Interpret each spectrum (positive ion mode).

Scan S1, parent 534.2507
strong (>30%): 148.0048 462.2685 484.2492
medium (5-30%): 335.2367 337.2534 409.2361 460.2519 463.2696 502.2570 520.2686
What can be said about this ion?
Mass differences fit C2H2O3 to 460.2519. Ion C26H41NNaO7S+, likely [M+Na]+ of C26H41NO7S; structure open. Likely class: Steroids and steroid derivatives. Eluted at 4.2 min.
Structure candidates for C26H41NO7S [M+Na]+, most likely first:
- CC(CCC(=O)NCCS(=O)(=O)O)C1CCC2C3C(=O)CC4CC(O)CCC4(C)C3CC(=O)C12C (in silico): 0.10
- not listed: 0.90

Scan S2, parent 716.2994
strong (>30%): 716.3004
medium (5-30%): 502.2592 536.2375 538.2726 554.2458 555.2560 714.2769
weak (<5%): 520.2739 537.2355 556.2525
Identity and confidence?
Mass differences fit C6H10O5 to 554.2458, C6H12O6 to 536.2375. Eluted at 4.4 min.

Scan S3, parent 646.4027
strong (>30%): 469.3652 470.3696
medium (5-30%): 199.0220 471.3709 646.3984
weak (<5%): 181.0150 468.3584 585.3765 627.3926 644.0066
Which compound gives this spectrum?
Not annotated. Eluted at 7.5 min.

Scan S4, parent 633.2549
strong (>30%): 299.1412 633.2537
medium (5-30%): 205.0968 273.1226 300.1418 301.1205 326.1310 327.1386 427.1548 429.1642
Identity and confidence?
Ion formula probably C33H37N4O9+. Eluted at 5.4 min.

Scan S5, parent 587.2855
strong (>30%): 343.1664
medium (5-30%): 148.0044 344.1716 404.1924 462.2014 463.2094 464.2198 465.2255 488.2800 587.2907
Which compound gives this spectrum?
Ion formula probably C33H39N4O6+. Likely class: Tetrapyrroles and derivatives. Eluted at 4.8 min.
Structure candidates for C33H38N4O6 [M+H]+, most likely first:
- C=CC1=C(C)C(Cc2[nH]c(C=c3[nH]c(=CC4=NC(=O)C(C)C4=CC)c(C)c3CCC(=O)O)c(CCC(=O)O)c2C)NC1=O: 0.30
- not listed: 0.70

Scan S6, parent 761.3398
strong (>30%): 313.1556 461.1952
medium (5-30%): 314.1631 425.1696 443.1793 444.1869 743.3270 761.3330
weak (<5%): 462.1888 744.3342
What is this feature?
Ion C40H49N4O11+, likely [M+H]+ of C40H48N4O11; structure open. Likely class: Tetrapyrroles and derivatives. Eluted at 5.6 min.

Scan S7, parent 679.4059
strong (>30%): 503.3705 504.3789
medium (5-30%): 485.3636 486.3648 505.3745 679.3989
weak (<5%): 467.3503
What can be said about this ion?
Ion C35H60NaO11+, likely [M+Na]+ of C35H60O11; structure open. Eluted at 6.0 min.

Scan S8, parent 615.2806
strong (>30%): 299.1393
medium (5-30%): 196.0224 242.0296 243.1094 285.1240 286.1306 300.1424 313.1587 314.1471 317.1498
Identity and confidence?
Fragment formulas: 317.1498 C17H21N2O4+, 299.1393 C17H19N2O3+, 285.1240 C16H17N2O3+, 242.0296 C9H8NO7+. Ion formula probably C34H39N4O7+. Eluted at 5.6 min.

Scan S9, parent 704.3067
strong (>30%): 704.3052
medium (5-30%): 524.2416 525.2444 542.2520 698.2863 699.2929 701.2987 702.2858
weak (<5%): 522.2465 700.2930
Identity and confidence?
Mass differences fit C6H10O5 to 542.2520, C6H12O6 to 524.2416. Eluted at 4.7 min.

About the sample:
Sample origin: Acinonyx jubatus
Mass spectrometer: maXis
Preparation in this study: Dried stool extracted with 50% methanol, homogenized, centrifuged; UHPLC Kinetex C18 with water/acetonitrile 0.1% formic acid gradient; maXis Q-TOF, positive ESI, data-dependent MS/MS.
Treatment: pre-transition diet
Health: healthy
Material: feces
Study: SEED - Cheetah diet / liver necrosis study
